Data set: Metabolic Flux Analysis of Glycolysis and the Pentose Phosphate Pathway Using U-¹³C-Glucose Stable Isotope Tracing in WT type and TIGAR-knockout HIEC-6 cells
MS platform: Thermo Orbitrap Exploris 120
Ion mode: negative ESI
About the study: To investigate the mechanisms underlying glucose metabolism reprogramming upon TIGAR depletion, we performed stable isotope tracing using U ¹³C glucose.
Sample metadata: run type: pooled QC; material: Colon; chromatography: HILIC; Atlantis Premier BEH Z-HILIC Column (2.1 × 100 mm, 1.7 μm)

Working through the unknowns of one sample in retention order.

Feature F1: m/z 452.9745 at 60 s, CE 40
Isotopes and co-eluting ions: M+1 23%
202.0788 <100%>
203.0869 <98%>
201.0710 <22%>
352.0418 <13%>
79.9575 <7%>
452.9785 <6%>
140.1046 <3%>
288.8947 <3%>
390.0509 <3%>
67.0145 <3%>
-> Probably not a sample metabolite as such: copper adduct ion, CuC11H17NO12Cl-. Estimated probability 0.60.

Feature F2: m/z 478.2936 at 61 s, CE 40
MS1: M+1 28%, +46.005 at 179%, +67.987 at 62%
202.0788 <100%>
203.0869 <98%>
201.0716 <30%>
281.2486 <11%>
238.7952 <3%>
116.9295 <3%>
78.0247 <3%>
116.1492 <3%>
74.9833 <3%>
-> Tentative composition C23H45NO7P-. Likely class: Glycerophospholipids. Estimated probability 0.66.
Peaks:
- 281.2486: C18H33O2-

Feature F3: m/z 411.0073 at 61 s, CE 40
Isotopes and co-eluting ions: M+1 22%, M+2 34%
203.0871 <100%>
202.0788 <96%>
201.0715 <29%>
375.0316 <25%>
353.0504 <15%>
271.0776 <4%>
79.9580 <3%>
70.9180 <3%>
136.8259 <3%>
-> Formula candidates: C16H11BrF3N4O- (score 0.11, explains 61%). Neutral losses: HCl to 375.0316.

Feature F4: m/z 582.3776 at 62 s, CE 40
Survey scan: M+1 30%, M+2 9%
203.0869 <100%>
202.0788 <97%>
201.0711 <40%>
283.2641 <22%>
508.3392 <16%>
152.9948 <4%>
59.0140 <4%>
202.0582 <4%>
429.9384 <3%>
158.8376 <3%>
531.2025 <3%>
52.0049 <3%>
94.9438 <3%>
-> Ion C28H57NO9P-, likely [M+CH3COO]- of C26H54NO7P; structure open. Likely class: Glycerophospholipids. Estimated probability 0.90.
Peaks:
- 59.0140: C2H3O2-
- 283.2641: C18H35O2-

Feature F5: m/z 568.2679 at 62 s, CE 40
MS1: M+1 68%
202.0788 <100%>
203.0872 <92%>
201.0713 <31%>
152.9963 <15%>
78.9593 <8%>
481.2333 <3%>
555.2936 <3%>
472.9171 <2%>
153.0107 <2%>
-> Unassigned.

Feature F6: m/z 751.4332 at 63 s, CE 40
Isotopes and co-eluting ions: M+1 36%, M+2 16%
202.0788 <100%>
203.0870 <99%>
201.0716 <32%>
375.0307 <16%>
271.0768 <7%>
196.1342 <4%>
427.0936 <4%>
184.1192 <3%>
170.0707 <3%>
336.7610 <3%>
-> Formula candidates: C46H59N2O7- (score 0.31, explains 87%).

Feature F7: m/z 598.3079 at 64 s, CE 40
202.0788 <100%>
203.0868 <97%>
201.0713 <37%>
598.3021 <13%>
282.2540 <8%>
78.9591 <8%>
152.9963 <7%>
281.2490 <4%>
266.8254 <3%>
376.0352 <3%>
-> Likely the lipid LPI 18:1 (C27H51O12P, [M-H]-). What was isolated is the M+1 isotope of that ion. Estimated probability 0.83.

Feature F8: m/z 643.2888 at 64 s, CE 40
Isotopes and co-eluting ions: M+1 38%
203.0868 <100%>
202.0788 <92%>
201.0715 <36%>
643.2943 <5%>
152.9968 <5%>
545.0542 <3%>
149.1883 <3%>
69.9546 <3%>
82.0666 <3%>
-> Unassigned.

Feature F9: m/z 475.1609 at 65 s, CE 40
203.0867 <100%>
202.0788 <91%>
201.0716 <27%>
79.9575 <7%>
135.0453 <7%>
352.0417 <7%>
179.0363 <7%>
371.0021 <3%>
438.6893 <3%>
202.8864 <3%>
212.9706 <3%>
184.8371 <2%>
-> Formula candidates: C23H25F2N4O3S- (score 0.28, explains 79%). The spectrum may be mixed.

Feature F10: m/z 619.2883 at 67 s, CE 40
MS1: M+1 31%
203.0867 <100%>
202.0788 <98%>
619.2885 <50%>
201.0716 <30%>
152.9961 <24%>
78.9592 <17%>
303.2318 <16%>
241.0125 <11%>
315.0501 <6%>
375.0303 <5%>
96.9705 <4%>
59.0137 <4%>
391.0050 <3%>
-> Likely the lipid LPI 18:1 (C27H51O12P, [M+Na-2H]-). This ion alone may not settle the call. Estimated probability 0.72.
Peaks:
- 78.9592: O3P-
- 96.9705: H2O4P-
- 619.2885: precursor

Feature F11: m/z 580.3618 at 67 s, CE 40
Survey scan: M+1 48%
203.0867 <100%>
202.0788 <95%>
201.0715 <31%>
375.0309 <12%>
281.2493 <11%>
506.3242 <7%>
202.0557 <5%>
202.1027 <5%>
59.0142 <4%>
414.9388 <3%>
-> A weak lead: LPC 18:1, C26H52NO7P, [M+CH3COO]-. Estimated probability 0.55.
Peaks:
- 281.2493: C18H33O2-
- 506.3242: C25H49NO7P- (loss of C3H6O2)

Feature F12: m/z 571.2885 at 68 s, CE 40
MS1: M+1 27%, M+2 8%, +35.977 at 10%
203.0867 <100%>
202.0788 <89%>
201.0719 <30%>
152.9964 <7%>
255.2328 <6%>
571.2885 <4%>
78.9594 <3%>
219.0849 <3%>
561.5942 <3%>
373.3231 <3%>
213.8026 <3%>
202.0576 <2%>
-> A weak lead: LPI 16:0, C25H49O12P, [M-H]-. Estimated probability 0.66.
Peaks:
- 152.9964: C3H6O5P-
- 255.2328: C16H31O2-
- 571.2885: precursor

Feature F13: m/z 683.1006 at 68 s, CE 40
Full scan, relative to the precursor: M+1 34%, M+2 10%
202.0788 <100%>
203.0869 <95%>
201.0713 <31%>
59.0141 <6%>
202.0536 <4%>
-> Formula candidates: C30H23N2O17- (score 0.08, explains 100%). By mass alone: 59.0141 C2H3O2-.

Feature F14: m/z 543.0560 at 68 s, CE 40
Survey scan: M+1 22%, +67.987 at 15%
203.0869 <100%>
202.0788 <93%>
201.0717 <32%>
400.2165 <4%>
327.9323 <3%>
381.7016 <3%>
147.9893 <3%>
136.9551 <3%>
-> Formula candidates: C20H19N2O14S- (score 0.21, explains 84%).

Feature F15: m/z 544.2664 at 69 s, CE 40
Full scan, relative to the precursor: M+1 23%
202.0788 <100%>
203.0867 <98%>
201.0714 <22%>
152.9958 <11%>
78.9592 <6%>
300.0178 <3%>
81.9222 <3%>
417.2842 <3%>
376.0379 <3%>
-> Likely the lipid LPS 18:1 (C24H46NO9P, [M+Na-2H]-). This ion alone may not settle the call. Estimated probability 0.81.
Peaks:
- 78.9592: O3P-

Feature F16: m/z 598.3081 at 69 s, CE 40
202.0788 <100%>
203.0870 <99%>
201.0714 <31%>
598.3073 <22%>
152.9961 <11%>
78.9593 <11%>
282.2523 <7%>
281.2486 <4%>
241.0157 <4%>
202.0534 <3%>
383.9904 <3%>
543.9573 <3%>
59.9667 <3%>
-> Likely the lipid LPI 18:1 (C27H51O12P, [M-H]-). What was isolated is the M+1 isotope of that ion. Estimated probability 0.83.

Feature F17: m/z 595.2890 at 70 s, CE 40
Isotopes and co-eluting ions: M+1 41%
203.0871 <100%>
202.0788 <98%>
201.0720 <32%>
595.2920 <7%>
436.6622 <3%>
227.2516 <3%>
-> A weak lead: LPI 18:2, C27H49O12P, [M-H]-. Estimated probability 0.62.

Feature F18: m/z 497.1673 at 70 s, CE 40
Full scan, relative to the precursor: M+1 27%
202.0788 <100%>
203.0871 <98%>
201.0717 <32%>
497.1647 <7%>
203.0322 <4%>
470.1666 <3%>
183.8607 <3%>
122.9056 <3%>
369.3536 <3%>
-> Formula candidates: C23H29O12- (score 0.44, explains 74%); C24H25N4O8- (score 0.14, explains 74%).

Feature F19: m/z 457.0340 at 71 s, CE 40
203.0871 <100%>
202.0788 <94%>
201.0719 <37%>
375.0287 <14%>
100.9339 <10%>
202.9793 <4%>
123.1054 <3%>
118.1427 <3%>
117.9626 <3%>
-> Probably not a sample metabolite as such: copper adduct ion, CuC16H23O9Cl-. Estimated probability 0.56. The spectrum may be mixed.

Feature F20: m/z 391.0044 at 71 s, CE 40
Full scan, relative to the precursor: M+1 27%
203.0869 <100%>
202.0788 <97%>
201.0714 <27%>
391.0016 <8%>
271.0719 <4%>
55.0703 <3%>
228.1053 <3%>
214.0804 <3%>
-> Formula candidates: C18H12ClO6S- (score 0.13, explains 78%).

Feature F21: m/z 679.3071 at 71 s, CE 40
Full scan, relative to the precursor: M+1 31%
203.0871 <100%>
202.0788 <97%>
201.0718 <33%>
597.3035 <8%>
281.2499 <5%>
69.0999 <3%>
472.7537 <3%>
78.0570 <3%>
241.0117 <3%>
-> Formula candidates: C40H46F3O4S- (score 0.21, explains 80%).

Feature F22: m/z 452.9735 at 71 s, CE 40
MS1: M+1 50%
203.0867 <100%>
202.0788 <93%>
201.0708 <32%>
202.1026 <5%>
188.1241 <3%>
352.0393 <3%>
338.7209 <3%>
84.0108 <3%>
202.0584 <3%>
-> Probably not a sample metabolite as such: copper adduct ion, CuC11H17NO12Cl-. Estimated probability 0.60.

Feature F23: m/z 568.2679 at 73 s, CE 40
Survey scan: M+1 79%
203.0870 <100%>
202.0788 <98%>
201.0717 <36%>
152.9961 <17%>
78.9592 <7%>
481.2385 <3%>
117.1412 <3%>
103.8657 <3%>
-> No confident match or formula.

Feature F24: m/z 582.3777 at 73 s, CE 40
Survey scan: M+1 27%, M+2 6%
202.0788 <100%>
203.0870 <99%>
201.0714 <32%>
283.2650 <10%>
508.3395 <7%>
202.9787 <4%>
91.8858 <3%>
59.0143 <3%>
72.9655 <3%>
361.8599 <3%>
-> Ion C28H57NO9P-, likely [M+CH3COO]- of C26H54NO7P; structure open. Likely class: Glycerophospholipids. Estimated probability 0.90.
Peaks:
- 283.2650: C18H35O2-

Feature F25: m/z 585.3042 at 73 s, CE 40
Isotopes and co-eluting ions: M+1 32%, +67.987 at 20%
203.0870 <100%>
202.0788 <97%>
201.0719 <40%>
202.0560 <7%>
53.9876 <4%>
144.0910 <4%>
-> No annotation.
